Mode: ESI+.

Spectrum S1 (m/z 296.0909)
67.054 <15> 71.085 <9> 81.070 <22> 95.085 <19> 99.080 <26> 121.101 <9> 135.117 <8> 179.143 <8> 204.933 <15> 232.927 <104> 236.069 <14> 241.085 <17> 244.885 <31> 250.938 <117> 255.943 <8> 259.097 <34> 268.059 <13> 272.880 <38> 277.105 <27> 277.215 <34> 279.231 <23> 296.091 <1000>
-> Precursor loses C2H4 to 268.059, C2H4O2 to 236.069. Fragments with one fitting formula: 121.101 C9H13+, 99.080 C6H11O+, 95.085 C7H11+, 81.070 C6H9+, 71.085 C5H11+, 67.054 C5H7+. Retention time: 2.2 min.

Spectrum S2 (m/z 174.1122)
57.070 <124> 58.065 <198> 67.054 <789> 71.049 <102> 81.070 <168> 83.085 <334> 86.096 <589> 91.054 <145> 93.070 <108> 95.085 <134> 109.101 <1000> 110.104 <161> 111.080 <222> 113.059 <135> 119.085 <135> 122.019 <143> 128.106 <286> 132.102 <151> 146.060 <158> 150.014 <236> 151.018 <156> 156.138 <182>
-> The ion is C8H16NO3+. Retention time: 2.2 min.
Peak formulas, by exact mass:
  132.102: C6H14NO2+ (C2H2O lost)
  128.106: C7H14NO+ (CH2O2 lost)
  113.059: C6H9O2+ (C2H7NO lost)
  111.080: C7H11O+ (CH5NO2 lost)
  95.085: C7H11+ (CH5NO3 lost)
  93.070: C7H9+ (CH7NO3 lost)
  91.054: C7H7+ (CH9NO3 lost)
  86.096: C5H12N+ (C3H4O3 lost)
  83.085: C6H11+ (C2H5NO3 lost)
  81.070: C6H9+ (C2H7NO3 lost)
  71.049: C4H7O+
  67.054: C5H7+
  58.065: C3H8N+
  57.070: C4H9+

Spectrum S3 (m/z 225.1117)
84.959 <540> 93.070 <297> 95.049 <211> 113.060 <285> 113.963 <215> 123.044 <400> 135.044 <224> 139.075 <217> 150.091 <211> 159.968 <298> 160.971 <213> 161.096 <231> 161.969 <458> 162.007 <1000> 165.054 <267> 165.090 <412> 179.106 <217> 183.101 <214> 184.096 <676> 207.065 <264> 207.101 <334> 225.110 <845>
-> Tentative composition C12H17O4+. Retention time: 2.2 min.

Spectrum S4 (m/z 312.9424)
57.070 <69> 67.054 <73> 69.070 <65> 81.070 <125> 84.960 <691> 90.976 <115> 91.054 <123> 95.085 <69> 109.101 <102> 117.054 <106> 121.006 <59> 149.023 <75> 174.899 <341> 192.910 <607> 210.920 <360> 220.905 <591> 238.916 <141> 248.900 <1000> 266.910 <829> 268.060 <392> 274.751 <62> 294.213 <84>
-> Reads as inorganic or metal-containing ion. Retention time: 2.3 min.

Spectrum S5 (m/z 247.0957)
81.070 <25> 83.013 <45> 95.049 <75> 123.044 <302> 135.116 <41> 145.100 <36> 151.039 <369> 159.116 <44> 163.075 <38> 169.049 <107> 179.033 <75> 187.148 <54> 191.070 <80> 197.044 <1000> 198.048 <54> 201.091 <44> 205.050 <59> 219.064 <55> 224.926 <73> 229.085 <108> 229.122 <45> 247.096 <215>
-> Ion C14H15O4+, likely [M+H]+ of C14H14O4; structure open. Retention time: 2.3 min.

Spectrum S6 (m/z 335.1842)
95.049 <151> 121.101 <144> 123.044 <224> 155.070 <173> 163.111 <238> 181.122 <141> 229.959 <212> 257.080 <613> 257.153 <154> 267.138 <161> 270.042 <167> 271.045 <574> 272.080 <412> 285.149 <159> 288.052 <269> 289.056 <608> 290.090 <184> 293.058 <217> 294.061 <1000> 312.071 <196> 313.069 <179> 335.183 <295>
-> Fragments with one fitting formula: 163.111 C11H15O+, 155.070 C8H11O3+, 123.044 C7H7O2+, 121.101 C9H13+, 95.049 C6H7O+. Retention time: 2.3 min.

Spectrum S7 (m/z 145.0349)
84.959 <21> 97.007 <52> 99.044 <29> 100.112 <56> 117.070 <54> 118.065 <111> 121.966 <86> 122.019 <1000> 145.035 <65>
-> Not annotated. Retention time: 2.4 min.

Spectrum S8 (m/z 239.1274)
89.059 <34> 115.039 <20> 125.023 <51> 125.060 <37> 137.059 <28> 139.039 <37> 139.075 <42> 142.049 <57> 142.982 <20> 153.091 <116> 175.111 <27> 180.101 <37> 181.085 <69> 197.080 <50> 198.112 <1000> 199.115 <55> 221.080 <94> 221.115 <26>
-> Ion C13H19O4+, likely [M+H]+ of C13H18O4; structure open. Much of the strong signal is not assigned to this ion. Retention time: 2.4 min.

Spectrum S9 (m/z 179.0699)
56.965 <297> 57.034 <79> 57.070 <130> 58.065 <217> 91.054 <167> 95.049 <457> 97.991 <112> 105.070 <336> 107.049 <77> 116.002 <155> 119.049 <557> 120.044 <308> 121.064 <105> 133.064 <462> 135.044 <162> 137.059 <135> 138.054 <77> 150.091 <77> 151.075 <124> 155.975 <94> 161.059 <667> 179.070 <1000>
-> Ion C10H11O3+, likely [M+H]+ of C10H10O3; structure open. Retention time: 2.4 min.
Peak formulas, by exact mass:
  179.070: C10H11O3+ (precursor)
  161.059: C10H9O2+ (H2O lost)
  151.075: C9H11O2+ (CO lost)
  137.059: C8H9O2+ (C2H2O lost)
  135.044: C8H7O2+ (C2H4O lost)
  133.064: C9H9O+ (CH2O2 lost)
  121.064: C8H9O+ (C2H2O2 lost)
  119.049: C8H7O+ (C2H4O2 lost)
  107.049: C7H7O+ (C3H4O2 lost)
  105.070: C8H9+ (C2H2O3 lost)
  95.049: C6H7O+ (C4H4O2 lost)
  91.054: C7H7+ (C3H4O3 lost)
  57.034: C3H5O+

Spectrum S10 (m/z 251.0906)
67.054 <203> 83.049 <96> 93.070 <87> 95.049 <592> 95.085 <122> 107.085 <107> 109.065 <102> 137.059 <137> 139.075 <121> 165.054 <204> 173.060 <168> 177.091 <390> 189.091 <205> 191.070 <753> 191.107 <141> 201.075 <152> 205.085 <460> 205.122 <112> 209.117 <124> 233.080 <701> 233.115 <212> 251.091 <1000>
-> [M+H]+ of C13H14O5; a weak lead is Citrinin, CC1=C2C(=COC(C)C2C)C(=O)C(C(=O)O)=C1O or something close to it. Retention time: 2.4 min.
Structure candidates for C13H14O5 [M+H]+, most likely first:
  Citrinin, CC1=C2C(=COC(C)C2C)C(=O)C(C(=O)O)=C1O (0.32)
  none of these (0.68)
Peak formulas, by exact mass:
  251.091: C13H15O5+ (precursor)
  233.080: C13H13O4+ (H2O lost)
  205.085: C12H13O3+ (CH2O2 lost)
  201.075: C9H13O5+ (C4H2 lost)
  191.070: C11H11O3+ (C2H4O2 lost)
  189.091: C12H13O2+ (CH2O3 lost)
  177.091: C11H13O2+ (C2H2O3 lost)
  173.060: C11H9O2+ (C2H6O3 lost)
  165.054: C9H9O3+ (C4H6O2 lost)
  139.075: C8H11O2+
  137.059: C8H9O2+
  109.065: C7H9O+
  107.085: C8H11+
  95.085: C7H11+
  95.049: C6H7O+
  93.070: C7H9+
  83.049: C5H7O+
  67.054: C5H7+

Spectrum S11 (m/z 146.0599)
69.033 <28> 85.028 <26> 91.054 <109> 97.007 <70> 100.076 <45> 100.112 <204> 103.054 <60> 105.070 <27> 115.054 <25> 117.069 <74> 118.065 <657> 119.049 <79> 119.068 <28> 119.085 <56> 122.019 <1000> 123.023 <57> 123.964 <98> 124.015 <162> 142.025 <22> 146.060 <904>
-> Tentative composition C9H8NO+. Retention time: 2.4 min.

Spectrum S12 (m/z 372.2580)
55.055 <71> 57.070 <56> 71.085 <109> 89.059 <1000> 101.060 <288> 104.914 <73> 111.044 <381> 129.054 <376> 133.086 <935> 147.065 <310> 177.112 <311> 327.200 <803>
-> Ion C16H38NO8+, likely [M+NH4]+ of C16H34O8; structure open. Likely class: Organooxygen compounds. A better scan would help confirm this. Retention time: 2.5 min.
Structure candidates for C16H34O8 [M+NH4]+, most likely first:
  CCOCCOCCOCCOCCOCCOCCOCCO (0.16)
  none of these (0.84)
Peak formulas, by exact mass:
  327.200: C14H31O8+ (C2H7N lost)
  177.112: C8H17O4+
  147.065: C6H11O4+
  133.086: C6H13O3+
  129.054: C6H9O3+
  111.044: C6H7O2+
  101.060: C5H9O2+
  89.059: C4H9O2+
  71.085: C5H11+
  57.070: C4H9+
  55.055: C4H7+

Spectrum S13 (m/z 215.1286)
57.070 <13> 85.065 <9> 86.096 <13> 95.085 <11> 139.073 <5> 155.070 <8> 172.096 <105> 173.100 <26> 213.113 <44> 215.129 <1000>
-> Fragments with one fitting formula: 155.070 C8H11O3+, 95.085 C7H11+, 85.065 C5H9O+, 57.070 C4H9+. Retention time: 2.5 min.

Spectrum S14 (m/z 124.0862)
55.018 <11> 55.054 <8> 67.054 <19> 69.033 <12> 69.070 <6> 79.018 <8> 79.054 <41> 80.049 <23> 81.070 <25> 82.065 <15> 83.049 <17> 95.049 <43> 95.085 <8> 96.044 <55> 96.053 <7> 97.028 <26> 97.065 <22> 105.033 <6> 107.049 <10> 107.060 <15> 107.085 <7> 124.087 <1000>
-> Ion C6H10N3+, likely [M+H]+ of C6H9N3; structure open. Retention time: 2.5 min.

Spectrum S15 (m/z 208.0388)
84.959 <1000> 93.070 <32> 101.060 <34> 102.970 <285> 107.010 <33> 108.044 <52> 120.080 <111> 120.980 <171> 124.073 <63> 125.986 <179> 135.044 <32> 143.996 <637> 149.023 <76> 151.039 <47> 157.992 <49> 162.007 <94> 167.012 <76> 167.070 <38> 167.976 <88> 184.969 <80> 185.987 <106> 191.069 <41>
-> Likely calcium adduct ion: CaC7H10N3O2+. Retention time: 2.5 min.

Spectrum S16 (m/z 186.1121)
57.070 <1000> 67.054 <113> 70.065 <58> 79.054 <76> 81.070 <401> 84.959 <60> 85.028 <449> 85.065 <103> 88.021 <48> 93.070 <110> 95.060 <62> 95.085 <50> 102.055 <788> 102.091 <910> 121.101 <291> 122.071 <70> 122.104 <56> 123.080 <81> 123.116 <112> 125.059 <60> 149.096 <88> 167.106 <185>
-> Ion C9H16NO3+, likely [M+H]+ of C9H15NO3; structure open. Retention time: 2.6 min.
Structure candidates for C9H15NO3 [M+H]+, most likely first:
  CC(=O)CC(=O)NC(=O)CC(C)C (in silico) (0.07)
  2-methyl-N-(3-oxobutanoyl)butanamide, CCC(C)C(=O)NC(=O)CC(C)=O (0.06)
  N-(3-oxobutanoyl)pentanamide, CCCCC(=O)NC(=O)CC(C)=O (0.04)
  none of these (0.83)
Peak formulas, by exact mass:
  125.059: C7H9O2+ (C2H7NO lost)
  123.080: C8H11O+ (CH5NO2 lost)
  102.091: C5H12NO+ (C4H4O2 lost)
  102.055: C4H8NO2+ (C5H8O lost)
  95.085: C7H11+ (C2H5NO3 lost)
  93.070: C7H9+ (C2H7NO3 lost)
  85.065: C5H9O+
  85.028: C4H5O2+
  81.070: C6H9+
  79.054: C6H7+
  70.065: C4H8N+
  67.054: C5H7+
  57.070: C4H9+

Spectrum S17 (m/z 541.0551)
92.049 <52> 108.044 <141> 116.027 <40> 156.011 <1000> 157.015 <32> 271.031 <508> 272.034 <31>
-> Possibly a dimer of the ion at 271.031. Fragments with one fitting formula: 108.044 C6H6NO+, 92.049 C6H6N+. Retention time: 2.6 min.

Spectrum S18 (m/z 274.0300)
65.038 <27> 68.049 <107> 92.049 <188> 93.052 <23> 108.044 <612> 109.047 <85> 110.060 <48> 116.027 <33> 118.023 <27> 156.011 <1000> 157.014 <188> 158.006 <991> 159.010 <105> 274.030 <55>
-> Fragments with one fitting formula: 108.044 C6H6NO+, 92.049 C6H6N+, 68.049 C4H6N+. Retention time: 2.6 min.

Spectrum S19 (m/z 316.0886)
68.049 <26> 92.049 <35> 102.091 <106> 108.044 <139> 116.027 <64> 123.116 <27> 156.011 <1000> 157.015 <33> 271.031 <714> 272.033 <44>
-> Precursor loses C2H7N to 271.031. Fragments with one fitting formula: 108.044 C6H6NO+, 102.091 C5H12NO+. Retention time: 2.6 min.

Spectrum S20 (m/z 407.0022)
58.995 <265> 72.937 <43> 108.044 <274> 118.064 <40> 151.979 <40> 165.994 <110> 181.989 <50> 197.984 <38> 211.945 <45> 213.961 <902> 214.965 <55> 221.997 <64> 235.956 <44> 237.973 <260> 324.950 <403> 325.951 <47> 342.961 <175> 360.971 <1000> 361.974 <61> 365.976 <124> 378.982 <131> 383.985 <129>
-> Reads as inorganic or metal-containing ion. Retention time: 2.6 min.

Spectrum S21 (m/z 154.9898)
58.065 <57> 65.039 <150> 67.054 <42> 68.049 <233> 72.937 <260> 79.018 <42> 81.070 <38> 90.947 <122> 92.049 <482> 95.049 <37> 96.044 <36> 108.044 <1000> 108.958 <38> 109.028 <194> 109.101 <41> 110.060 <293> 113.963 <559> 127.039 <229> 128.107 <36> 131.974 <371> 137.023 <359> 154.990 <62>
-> Likely iron adduct ion: FeC4H7N2O+. A better scan would help confirm this. Retention time: 2.7 min.

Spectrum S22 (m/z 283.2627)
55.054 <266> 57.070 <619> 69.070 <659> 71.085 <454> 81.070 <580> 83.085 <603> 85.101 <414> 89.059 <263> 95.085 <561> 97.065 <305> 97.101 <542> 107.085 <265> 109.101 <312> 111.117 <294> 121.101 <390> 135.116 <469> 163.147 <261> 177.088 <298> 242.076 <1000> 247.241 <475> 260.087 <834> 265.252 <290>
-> The ion is C18H35O2+. Likely class: Fatty Acyls. Retention time: 2.7 min.
Peak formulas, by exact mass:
  265.252: C18H33O+ (H2O lost)
  247.241: C18H31+ (2 H2O lost)
  135.116: C10H15+
  121.101: C9H13+
  111.117: C8H15+
  109.101: C8H13+
  107.085: C8H11+
  97.101: C7H13+
  97.065: C6H9O+
  95.085: C7H11+
  85.101: C6H13+
  83.085: C6H11+
  81.070: C6H9+
  71.085: C5H11+
  69.070: C5H9+
  57.070: C4H9+
  55.054: C4H7+

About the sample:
Instrument: Q Exactive
Preparation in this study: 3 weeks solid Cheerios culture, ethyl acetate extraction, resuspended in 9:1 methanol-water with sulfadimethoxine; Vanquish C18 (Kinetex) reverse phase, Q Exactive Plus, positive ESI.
Sample: run type: standard; extract: ethyl acetate; method: C18 reverse phase, positive ESI, Q Exactive
Title: Chemical and Genetic Fungal Diversity
Keywords: LCMS, ALTERNARIA
MassIVE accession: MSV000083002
